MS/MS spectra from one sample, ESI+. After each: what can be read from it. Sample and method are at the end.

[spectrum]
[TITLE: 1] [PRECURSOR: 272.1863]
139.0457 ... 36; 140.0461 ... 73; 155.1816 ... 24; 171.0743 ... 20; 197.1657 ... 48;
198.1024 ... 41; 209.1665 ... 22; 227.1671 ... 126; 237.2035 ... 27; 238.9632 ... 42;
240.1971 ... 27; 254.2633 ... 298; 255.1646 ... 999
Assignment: Tentative composition C14H26NO4+. A better scan would help confirm this. Some main peaks are unassigned, so the spectrum may be mixed. Retention time: 4.5 min.

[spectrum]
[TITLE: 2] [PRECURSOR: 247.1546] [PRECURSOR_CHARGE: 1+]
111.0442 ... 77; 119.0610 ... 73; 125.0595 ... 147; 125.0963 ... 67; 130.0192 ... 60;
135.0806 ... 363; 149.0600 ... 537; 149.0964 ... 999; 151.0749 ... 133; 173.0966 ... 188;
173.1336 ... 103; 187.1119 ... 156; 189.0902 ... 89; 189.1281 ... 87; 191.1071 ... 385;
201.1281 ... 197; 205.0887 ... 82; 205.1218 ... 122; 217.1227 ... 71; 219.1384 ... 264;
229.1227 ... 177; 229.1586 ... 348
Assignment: Tentative composition C12H23O5+. Retention time: 5.2 min.
Peak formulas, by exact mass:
151.0749 C9H11O2+ (loss of C3H12O3)
149.0964 C10H13O+ (loss of C2H10O4)
149.0600 C9H9O2+ (loss of C3H14O3)
135.0806 C9H11O+
125.0963 C8H13O+
125.0595 C7H9O2+
111.0442 C6H7O2+

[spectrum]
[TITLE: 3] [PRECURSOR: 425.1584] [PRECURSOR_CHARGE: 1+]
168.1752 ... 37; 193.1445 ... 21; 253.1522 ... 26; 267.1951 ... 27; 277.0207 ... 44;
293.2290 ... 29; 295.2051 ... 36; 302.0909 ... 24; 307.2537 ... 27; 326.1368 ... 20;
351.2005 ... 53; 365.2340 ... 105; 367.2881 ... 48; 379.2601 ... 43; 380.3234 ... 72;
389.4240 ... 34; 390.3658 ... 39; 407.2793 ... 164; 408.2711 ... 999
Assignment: Tentative composition C22H26NaO7+. Some main peaks are unassigned, so the spectrum may be mixed. Retention time: 5.7 min.

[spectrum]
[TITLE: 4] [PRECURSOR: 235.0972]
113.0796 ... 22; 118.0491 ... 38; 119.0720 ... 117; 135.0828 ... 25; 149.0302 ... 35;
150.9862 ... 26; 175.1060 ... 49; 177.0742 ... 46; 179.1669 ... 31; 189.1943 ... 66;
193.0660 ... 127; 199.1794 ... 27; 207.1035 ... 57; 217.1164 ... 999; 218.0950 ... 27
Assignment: The ion is C13H15O4+. A better scan would help confirm this. Some main peaks are unassigned, so the spectrum may be mixed. Retention time: 5.7 min.

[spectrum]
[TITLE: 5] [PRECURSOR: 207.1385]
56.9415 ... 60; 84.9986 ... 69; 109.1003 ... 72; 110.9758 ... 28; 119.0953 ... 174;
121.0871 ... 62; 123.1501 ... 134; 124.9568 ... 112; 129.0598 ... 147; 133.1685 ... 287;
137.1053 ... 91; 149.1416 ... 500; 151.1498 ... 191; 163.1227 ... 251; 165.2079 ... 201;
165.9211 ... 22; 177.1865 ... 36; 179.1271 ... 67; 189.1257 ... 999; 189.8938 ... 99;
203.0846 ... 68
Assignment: Tentative composition C13H19O2+. Some main peaks are unassigned, so the spectrum may be mixed. Retention time: 8.4 min.

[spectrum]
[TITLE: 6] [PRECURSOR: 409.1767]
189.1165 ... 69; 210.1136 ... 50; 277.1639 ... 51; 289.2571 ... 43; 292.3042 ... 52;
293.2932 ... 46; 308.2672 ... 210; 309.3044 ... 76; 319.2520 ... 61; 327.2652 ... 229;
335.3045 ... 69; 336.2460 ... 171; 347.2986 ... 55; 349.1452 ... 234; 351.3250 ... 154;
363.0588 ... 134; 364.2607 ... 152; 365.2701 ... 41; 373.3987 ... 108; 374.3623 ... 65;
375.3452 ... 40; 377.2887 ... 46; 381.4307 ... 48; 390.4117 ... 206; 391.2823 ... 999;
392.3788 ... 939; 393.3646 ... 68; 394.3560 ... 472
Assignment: Tentative composition C23H25N2O5+. Some main peaks are unassigned, so the spectrum may be mixed. Retention time: 9.0 min.

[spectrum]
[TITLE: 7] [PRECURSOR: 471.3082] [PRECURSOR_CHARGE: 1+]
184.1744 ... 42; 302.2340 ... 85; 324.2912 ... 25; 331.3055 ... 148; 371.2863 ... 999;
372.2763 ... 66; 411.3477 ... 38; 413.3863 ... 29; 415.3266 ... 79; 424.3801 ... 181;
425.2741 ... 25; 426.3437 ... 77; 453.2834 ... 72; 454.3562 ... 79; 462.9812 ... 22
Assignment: Tentative composition C24H43N2O7+. A better scan would help confirm this. Retention time: 9.0 min.

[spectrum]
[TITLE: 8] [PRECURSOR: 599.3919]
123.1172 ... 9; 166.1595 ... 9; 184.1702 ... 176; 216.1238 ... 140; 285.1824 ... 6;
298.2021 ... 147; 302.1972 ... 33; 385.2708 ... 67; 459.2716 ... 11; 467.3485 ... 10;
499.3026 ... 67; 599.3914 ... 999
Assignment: Ranked ion formulas (unconfirmed): C31H55N2O9+ 0.68. Under C31H55N2O9+: fragment formulas: 499.3026 C25H43N2O8+, 467.3485 C26H47N2O5+, 459.2716 C22H39N2O8+, 385.2708 C20H37N2O5+, 302.1972 C15H28NO5+, 298.2021 C16H28NO4+, 216.1238 C10H18NO4+, 184.1702 C11H22NO+, 166.1595 C11H20N+, 123.1172 C9H15+. Retention time: 9.5 min.

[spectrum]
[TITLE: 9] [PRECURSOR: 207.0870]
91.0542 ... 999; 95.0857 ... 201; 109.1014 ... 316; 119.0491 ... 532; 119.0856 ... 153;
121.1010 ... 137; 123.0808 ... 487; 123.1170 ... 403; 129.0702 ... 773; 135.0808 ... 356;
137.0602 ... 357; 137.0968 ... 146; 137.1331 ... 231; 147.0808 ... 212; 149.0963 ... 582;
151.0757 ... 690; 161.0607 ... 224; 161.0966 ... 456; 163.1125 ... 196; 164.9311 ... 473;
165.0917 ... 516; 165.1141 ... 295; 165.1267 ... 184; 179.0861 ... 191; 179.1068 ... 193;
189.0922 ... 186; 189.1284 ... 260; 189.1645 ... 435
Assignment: Small ions: 137.0968 C9H13O+. Retention time: 9.6 min.

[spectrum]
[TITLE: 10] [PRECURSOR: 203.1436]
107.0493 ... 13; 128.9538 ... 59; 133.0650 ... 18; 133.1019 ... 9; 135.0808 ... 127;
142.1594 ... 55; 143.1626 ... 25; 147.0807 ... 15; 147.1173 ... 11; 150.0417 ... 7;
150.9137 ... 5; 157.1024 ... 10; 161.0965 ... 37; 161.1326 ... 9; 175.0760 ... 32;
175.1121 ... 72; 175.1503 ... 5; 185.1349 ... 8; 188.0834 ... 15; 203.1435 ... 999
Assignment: Tentative composition C14H19O+. Retention time: 10.8 min.
Peak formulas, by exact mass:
203.1435 precursor
175.1121 C12H15O+ (loss of C2H4)
161.1326 C12H17+ (loss of C2H2O)
161.0965 C11H13O+ (loss of C3H6)
157.1024 C12H13+ (loss of C2H6O)
147.1173 C11H15+ (loss of C3H4O)
147.0807 C10H11O+ (loss of C4H8)
135.0808 C9H11O+ (loss of C5H8)
133.1019 C10H13+ (loss of C4H6O)
133.0650 C9H9O+ (loss of C5H10)
107.0493 C7H7O+ (loss of C7H12)

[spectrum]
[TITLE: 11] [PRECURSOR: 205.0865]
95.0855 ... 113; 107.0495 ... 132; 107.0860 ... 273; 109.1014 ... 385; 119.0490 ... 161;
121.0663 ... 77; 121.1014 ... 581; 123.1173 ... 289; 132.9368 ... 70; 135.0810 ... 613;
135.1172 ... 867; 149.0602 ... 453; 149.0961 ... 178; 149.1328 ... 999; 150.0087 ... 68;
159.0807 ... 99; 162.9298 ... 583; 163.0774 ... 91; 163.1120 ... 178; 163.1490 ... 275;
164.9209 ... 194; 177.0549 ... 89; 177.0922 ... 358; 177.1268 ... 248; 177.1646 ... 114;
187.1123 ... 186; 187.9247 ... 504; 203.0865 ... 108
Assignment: Tentative composition C12H13O3+. This spectrum alone may not be enough to confirm it. Retention time: 11.1 min.

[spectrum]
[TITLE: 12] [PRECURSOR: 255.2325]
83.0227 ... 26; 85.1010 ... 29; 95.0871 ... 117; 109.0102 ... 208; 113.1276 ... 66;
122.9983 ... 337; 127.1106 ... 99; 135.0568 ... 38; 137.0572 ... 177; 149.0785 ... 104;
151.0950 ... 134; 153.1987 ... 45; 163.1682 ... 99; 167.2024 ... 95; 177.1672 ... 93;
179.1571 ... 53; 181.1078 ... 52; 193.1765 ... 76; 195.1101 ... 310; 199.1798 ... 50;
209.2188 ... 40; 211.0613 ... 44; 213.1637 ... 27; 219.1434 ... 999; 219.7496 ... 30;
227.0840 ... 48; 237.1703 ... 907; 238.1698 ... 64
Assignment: Tentative composition C16H31O2+. Some main peaks are unassigned, so the spectrum may be mixed. Retention time: 11.9 min.

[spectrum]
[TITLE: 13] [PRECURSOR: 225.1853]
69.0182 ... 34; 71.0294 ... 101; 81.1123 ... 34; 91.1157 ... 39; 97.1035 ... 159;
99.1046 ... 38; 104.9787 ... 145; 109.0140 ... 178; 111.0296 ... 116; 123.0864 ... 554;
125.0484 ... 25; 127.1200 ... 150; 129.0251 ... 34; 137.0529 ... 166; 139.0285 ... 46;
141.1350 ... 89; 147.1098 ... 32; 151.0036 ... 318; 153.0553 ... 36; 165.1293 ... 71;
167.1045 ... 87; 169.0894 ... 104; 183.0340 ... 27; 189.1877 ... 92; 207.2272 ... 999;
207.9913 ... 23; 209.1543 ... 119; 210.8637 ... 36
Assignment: The ion is C14H25O2+. A better scan would help confirm this. Some main peaks are unassigned, so the spectrum may be mixed. Retention time: 12.0 min.

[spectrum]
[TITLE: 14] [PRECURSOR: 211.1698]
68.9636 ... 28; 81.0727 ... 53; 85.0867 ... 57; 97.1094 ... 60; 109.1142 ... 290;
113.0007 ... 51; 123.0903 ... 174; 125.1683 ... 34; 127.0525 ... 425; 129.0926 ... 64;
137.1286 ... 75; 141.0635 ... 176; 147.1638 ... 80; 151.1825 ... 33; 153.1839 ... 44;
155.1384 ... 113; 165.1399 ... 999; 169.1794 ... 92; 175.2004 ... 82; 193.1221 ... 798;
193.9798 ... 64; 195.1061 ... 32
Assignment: The ion is C13H23O2+. A better scan would help confirm this. Some main peaks are unassigned, so the spectrum may be mixed. Retention time: 12.1 min.

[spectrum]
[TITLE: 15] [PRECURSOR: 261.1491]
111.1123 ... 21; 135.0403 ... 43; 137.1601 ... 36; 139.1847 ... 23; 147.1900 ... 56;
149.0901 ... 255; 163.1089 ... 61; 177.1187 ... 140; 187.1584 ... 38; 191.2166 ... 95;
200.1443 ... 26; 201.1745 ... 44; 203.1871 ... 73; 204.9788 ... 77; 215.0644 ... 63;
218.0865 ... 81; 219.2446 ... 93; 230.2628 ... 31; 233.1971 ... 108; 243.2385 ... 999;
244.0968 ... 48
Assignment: The ion is C16H21O3+. A better scan would help confirm this. Some main peaks are unassigned, so the spectrum may be mixed. Retention time: 13.0 min.

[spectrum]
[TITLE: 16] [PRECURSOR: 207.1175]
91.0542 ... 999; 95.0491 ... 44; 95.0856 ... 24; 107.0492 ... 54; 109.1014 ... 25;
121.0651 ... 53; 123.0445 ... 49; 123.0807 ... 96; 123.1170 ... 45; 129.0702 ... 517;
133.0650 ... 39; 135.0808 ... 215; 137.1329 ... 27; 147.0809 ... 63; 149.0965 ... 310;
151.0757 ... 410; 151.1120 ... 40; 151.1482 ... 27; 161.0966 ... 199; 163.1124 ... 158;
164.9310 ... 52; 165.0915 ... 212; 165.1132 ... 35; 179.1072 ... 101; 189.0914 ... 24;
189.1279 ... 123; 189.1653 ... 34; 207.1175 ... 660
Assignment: Tentative composition C16H15+. Retention time: 14.4 min.

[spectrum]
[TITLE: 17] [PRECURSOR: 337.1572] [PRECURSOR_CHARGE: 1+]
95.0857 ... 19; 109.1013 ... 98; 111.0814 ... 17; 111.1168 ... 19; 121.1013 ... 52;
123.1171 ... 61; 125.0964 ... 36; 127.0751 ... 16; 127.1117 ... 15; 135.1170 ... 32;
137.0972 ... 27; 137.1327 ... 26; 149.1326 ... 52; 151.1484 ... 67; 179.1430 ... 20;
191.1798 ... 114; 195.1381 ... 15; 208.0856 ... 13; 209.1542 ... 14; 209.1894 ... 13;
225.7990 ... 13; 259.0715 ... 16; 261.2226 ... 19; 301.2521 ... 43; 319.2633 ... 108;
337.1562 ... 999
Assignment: Small ions: 151.1484 C11H19+, 149.1326 C11H17+, 137.1327 C10H17+, 135.1170 C10H15+, 125.0964 C8H13O+, 123.1171 C9H15+, 121.1013 C9H13+, 111.1168 C8H15+, 109.1013 C8H13+, 95.0857 C7H11+. Retention time: 14.5 min.

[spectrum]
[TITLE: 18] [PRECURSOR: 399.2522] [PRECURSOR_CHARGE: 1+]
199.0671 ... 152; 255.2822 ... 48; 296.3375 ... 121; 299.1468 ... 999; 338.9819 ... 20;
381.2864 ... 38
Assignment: The ion is C18H40O7P+. A better scan would help confirm this. Some main peaks are unassigned, so the spectrum may be mixed. Retention time: 14.9 min.

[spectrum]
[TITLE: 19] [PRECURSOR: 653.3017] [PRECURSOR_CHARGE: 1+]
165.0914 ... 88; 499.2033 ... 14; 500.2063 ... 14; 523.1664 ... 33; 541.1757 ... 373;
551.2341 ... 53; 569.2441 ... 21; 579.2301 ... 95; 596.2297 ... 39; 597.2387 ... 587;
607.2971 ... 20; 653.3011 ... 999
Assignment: Ranked ion formulas (unconfirmed): C29H49O16+ 0.85; C34H45N4O7S+ 0.13. If right, neutral C29H48O16, [M+H]+. Under C29H49O16+: main product ions: 597.2387 C25H41O16+, 579.2301 C25H39O15+, 551.2341 C24H39O14+, 541.1757 C21H33O16+, 523.1664 C21H31O15+, 165.0914 C10H13O2+. Losses from the precursor: C4H8 to 597.2387. Retention time: 15.4 min.

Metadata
Sample origin: Homo sapiens
Acquired on: LTQ Orbitrap Velos
Treatment: mock infection (no virus)
Material: primary lung fibroblasts
Method: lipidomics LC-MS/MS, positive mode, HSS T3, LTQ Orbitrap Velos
Time: 48 h
Project: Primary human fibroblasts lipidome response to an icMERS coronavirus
